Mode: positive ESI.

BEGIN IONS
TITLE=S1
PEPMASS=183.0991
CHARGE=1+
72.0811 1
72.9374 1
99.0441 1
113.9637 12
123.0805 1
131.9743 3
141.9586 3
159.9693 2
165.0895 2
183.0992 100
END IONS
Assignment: Ion formula C6H11N6O+; adduct and structure open. A better scan would help confirm this. RT 1.0 min.

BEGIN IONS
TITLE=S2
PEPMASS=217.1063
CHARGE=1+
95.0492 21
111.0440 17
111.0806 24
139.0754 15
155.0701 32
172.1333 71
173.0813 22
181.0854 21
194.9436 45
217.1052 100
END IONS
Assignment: Best ion formula, uncertain: C9H14N4NaO+. A better scan would help confirm this. RT 0.9 min.

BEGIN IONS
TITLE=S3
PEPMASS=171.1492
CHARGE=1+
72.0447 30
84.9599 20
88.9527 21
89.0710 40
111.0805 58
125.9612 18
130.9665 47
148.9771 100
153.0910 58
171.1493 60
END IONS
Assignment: Ion C9H19N2O+, likely [M+H]+ of C9H18N2O; structure open. Some main peaks are unassigned, so the spectrum may be mixed. RT 0.7 min.

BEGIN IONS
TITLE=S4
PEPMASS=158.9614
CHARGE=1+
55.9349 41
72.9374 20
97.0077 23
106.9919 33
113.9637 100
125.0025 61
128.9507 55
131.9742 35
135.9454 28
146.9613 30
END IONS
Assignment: Reads as inorganic or metal-containing ion. Confidence 0.80. RT 0.9 min.

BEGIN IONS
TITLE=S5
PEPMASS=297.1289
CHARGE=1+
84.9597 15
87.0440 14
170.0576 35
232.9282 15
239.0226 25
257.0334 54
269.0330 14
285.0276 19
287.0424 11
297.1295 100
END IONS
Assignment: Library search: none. Formula: undetermined. By mass alone: 87.0440 C4H7O2+. RT 0.9 min.

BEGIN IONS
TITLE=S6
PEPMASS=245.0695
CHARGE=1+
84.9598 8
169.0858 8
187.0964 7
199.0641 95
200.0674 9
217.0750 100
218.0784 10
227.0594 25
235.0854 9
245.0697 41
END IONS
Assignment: Reads as metal adduct ion. Confidence 0.66. RT 0.9 min.

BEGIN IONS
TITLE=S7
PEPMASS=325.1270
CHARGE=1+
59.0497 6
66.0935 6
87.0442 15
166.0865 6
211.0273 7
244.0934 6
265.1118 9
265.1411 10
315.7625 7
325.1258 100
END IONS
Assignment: Best ion formula, uncertain: C14H22NaO7+. A better scan would help confirm this. Confidence 0.72. RT 0.8 min.
Ranked candidates for C14H22O7 [M+Na]+: 17% CC(=O)OC1OC(C2COC(C)(C)O2)C2OC(C)(C)OC12; 7% CC(=O)OC1OC2COC(C)(C)OC2C2OC(C)(C)OC12; 6% CC(=O)OC1C(C2COC(C)(C)O2)OC2OC(C)(C)OC21; 5% CC(=O)OCC1OC2OC(C)(C)OC2C2OC(C)(C)OC12; 65% something else
Assigned peaks: 59.0497 = C3H7O+; 87.0442 = C4H7O2+; 325.1258 = precursor

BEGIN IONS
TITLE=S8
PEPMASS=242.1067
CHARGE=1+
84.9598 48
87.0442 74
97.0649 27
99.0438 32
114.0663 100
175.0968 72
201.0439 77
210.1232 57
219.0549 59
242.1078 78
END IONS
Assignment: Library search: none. Formula: undetermined. RT 0.7 min.

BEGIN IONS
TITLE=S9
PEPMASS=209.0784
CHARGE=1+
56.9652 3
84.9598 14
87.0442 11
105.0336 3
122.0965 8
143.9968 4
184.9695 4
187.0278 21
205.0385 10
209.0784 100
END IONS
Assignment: Ion formula C9H14NaO4+; adduct and structure open. Another ion of the same compound would help confirm this. RT 0.8 min.

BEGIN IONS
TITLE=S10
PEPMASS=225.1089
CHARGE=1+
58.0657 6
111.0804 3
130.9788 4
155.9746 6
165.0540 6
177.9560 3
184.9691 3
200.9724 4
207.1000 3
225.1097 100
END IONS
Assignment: Ion C10H18NaO4+, likely [M+Na]+ of C10H18O4; structure open. RT 0.7 min.

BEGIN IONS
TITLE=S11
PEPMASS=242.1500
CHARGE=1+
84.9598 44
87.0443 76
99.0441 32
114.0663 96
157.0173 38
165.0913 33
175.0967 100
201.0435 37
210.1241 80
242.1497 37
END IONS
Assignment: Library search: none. Formula: undetermined. Mass differences fit CH4O to 210.1241. By mass alone: 87.0443 C4H7O2+. RT 0.7 min.

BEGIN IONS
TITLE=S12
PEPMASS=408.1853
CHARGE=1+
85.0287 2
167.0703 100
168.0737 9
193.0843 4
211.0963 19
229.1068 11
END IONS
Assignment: [M+NH4]+ of C17H26O10; a weak lead is COc1cc(CC(O)CO)cc(OC)c1OC1OC(CO)C(O)C(O)C1O or something close to it. Confidence 0.53. RT 0.9 min.
Ranked candidates for C17H26O10 [M+NH4]+: 53% COc1cc(CC(O)CO)cc(OC)c1OC1OC(CO)C(O)C(O)C1O; 10% Todatriol glucoside, COc1cc(CC(O)COC2OC(CO)C(O)C(O)C2O)cc(O)c1OC; 6% COc1cc(CC(O)COC2OC(CO)C(O)C(O)C2O)cc(OC)c1O; 31% something else
Assigned peaks: 167.0703 = C9H11O3+; 211.0963 = C11H15O4+ (loss of C6H15NO6); 229.1068 = C11H17O5+ (loss of C6H13NO5)

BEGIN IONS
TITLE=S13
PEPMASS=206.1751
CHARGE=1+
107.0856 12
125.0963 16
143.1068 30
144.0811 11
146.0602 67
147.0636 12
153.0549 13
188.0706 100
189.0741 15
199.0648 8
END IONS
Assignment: Ion formula C10H24NO3+; adduct and structure open. A better scan would help confirm this. Some main peaks are unassigned, so the spectrum may be mixed. RT 0.9 min.

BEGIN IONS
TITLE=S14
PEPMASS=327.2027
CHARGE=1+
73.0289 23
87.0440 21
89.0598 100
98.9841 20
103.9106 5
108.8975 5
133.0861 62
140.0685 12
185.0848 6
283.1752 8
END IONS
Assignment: [M+H]+ of C14H30O8; best candidate, uncertain: heptaethylene glycol, OCCOCCOCCOCCOCCOCCOCCO. Likely class: Organooxygen compounds. Confidence 0.57. RT 0.8 min.
Ranked candidates for C14H30O8 [M+H]+: 57% heptaethylene glycol, OCCOCCOCCOCCOCCOCCOCCO; 43% something else
Assigned peaks: 73.0289 = C3H5O2+; 87.0440 = C4H7O2+; 89.0598 = C4H9O2+; 133.0861 = C6H13O3+ (loss of C8H18O5); 283.1752 = C12H27O7+ (loss of C2H4O)

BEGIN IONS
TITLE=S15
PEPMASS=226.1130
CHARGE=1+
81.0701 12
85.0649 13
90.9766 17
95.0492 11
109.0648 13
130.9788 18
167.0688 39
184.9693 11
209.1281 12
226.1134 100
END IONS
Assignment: Best ion formula, uncertain: C10H18NaO4+. The selected precursor is its M+1 isotope peak. Confidence 0.62. RT 0.8 min.

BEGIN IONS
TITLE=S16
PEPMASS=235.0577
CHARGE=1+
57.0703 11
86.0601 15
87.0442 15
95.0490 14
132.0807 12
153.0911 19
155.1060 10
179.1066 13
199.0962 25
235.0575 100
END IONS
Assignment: Ion formula C10H12NaO5+; adduct and structure open. Another ion of the same compound would help confirm this. RT 1.0 min.

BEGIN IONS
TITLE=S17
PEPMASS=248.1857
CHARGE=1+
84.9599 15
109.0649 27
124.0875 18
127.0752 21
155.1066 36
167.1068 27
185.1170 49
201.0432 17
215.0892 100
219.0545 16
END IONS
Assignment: Ion C12H26NO4+, likely [M+NH4]+ of C12H22O4; structure open. RT 0.7 min.

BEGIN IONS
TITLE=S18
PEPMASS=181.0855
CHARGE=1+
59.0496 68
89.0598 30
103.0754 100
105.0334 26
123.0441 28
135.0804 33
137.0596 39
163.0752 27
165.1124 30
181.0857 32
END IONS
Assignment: Ion C10H13O3+, likely [M+H]+ of C10H12O3; structure open. A better scan would help confirm this. Confidence 0.83. RT 0.7 min.
Assigned peaks: 59.0496 = C3H7O+ (loss of C7H6O2); 89.0598 = C4H9O2+ (loss of C6H4O); 105.0334 = C7H5O+ (loss of C3H8O2); 123.0441 = C7H7O2+ (loss of C3H6O); 135.0804 = C9H11O+ (loss of CH2O2); 137.0596 = C8H9O2+ (loss of C2H4O); 163.0752 = C10H11O2+ (loss of H2O); 181.0857 = precursor

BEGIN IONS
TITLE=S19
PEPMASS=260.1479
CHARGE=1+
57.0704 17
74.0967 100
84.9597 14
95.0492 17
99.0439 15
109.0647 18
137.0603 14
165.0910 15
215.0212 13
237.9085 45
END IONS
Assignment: Ion C12H22NO5+, likely [M+H]+ of C12H21NO5; structure open. A better scan would help confirm this. Confidence 0.74. RT 0.9 min.
Assigned peaks: 57.0704 = C4H9+; 74.0967 = C4H12N+ (loss of C8H10O5); 95.0492 = C6H7O+ (loss of C6H15NO4); 99.0439 = C5H7O2+ (loss of C7H15NO3); 109.0647 = C7H9O+ (loss of C5H13NO4); 137.0603 = C8H9O2+ (loss of C4H13NO3); 165.0910 = C10H13O2+ (loss of C2H9NO3)

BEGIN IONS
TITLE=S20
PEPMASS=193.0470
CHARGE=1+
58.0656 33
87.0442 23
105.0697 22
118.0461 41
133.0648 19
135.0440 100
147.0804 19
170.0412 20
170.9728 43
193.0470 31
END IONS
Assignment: Ion formula C8H10NaO4+; adduct and structure open. Another ion of the same compound would help confirm this. RT 0.9 min.

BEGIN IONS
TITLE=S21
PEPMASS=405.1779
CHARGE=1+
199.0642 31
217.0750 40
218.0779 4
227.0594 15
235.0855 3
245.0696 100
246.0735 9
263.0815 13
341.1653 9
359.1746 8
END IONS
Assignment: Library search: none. Tentative formulas, best first: C17H30N2O7P+ (score 0.13, explains 89%). RT 1.0 min.

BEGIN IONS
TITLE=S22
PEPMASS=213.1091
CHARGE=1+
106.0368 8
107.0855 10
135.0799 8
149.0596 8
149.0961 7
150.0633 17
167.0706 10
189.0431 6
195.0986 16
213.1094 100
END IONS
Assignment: Best ion formula, uncertain: C9H18NaO4+. This spectrum alone may not be enough to confirm it. RT 0.8 min.

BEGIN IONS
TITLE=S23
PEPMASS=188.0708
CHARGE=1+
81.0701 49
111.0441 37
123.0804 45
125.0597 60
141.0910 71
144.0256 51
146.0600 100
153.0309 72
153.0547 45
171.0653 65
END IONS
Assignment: Best ion formula, uncertain: C11H10NO2+. Some main peaks are unassigned, so the spectrum may be mixed. RT 1.0 min.

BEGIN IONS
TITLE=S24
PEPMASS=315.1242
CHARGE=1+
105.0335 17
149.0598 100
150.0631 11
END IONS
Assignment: [M+H]+ of C18H18O5, probably Diethylene glycol dibenzoate, O=C(OCCOCCOC(=O)c1ccccc1)c1ccccc1. Confidence 0.84. RT 0.9 min.
Ranked candidates for C18H18O5 [M+H]+: 84% Diethylene glycol dibenzoate, O=C(OCCOCCOC(=O)c1ccccc1)c1ccccc1; 16% something else
Assigned peaks: 105.0335 = C7H5O+ benzoyl; 149.0598 = C9H9O2+ (*CCOC(=O)c1ccccc1)

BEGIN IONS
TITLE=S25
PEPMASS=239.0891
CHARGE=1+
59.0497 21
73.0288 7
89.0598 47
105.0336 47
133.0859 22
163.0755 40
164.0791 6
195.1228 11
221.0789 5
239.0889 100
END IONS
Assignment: Best ion formula, uncertain: C10H16NaO5+. A better scan would help confirm this. Confidence 0.80. RT 0.8 min.
Assigned peaks: 59.0497 = C3H7O+ (loss of C7H9NaO4); 73.0288 = C3H5O2+ (loss of C7H11NaO3); 89.0598 = C4H9O2+ (loss of C6H7NaO3); 105.0336 = C7H5O+ (loss of C3H11NaO4); 133.0859 = C6H13O3+ (loss of C4H3NaO2); 163.0755 = C10H11O2+ (loss of H5NaO3); 221.0789 = C10H14NaO4+ (loss of H2O); 239.0889 = precursor

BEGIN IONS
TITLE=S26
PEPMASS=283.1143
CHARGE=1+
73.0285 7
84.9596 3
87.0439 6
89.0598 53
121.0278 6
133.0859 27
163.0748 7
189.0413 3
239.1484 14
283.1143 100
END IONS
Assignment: Best ion formula, uncertain: C12H20NaO6+. Confidence 0.52. RT 0.8 min.
Assigned peaks: 73.0285 = C3H5O2+; 87.0439 = C4H7O2+ (loss of C8H13NaO4); 89.0598 = C4H9O2+ (loss of C8H11NaO4); 121.0278 = C7H5O2+ (loss of C5H15NaO4); 133.0859 = C6H13O3+ (loss of C6H7NaO3); 163.0748 = C10H11O2+ (loss of C2H9NaO4); 283.1143 = precursor

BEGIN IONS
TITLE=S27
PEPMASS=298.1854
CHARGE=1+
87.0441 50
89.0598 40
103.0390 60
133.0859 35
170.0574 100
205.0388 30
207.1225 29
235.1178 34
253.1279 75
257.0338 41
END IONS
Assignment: Ion C12H28NO7+, likely [M+NH4]+ of C12H24O7; structure open. Confidence 0.78. RT 1.0 min.
Assigned peaks: 87.0441 = C4H7O2+; 89.0598 = C4H9O2+; 103.0390 = C4H7O3+ (loss of C8H21NO4); 133.0859 = C6H13O3+ (loss of C6H15NO4); 207.1225 = C9H19O5+ (loss of C3H9NO2); 235.1178 = C10H19O6+ (loss of C2H9NO); 253.1279 = C10H21O7+ (loss of C2H7N)

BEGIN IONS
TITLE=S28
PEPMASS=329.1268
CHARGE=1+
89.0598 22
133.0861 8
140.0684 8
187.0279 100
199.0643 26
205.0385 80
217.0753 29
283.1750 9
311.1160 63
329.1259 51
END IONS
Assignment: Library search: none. Formula: undetermined. Mass differences fit H2O to 311.1160. By mass alone: 89.0598 C4H9O2+. Often a marker: 89.0598 (polyethylene glycol unit); isomers are possible. RT 1.0 min.

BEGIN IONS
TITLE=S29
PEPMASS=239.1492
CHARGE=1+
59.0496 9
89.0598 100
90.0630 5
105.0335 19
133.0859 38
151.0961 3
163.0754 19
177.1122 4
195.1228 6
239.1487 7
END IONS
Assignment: [M+H]+ of C10H22O6; probably pentaethylene glycol, OCCOCCOCCOCCOCCO or a near isomer. Likely class: Organooxygen compounds. Confidence 0.73. RT 0.9 min.
Ranked candidates for C10H22O6 [M+H]+: 46% pentaethylene glycol, OCCOCCOCCOCCOCCO; 54% something else
Assigned peaks: 59.0496 = C3H7O+ (loss of C7H16O5); 89.0598 = C4H9O2+ (loss of C6H14O4); 105.0335 = C7H5O+ (loss of C3H18O5); 133.0859 = C6H13O3+ (loss of C4H10O3); 177.1122 = C8H17O4+ (loss of C2H6O2); 195.1228 = C8H19O5+ (loss of C2H4O); 239.1487 = precursor

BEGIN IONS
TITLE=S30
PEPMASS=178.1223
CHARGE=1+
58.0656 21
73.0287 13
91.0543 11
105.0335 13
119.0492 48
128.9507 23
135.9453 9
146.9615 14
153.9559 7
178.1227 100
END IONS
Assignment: Ion C11H16NO+, likely [M]+ of C11H16NO; structure open. Confidence 0.81. RT 0.9 min.
Ranked candidates for C11H16NO [M]+: 51% trimethyl(phenacyl)azanium, C[N+](C)(C)CC(=O)c1ccccc1; 49% something else
Assigned peaks: 58.0656 = C3H8N+ (loss of C8H8O); 91.0543 = C7H7+ (loss of C4H9NO); 105.0335 = C7H5O+ (loss of C4H11N); 119.0492 = C8H7O+ (loss of C3H9N); 178.1227 = precursor

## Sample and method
Species: Homo sapiens
Instrument: Q Exactive
Study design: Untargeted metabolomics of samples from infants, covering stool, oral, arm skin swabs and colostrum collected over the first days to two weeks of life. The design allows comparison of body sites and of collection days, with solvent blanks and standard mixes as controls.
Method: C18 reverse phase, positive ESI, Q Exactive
Time: day 5
Material: oral cavity swab
Extract: ethanol-water (9:1)
MassIVE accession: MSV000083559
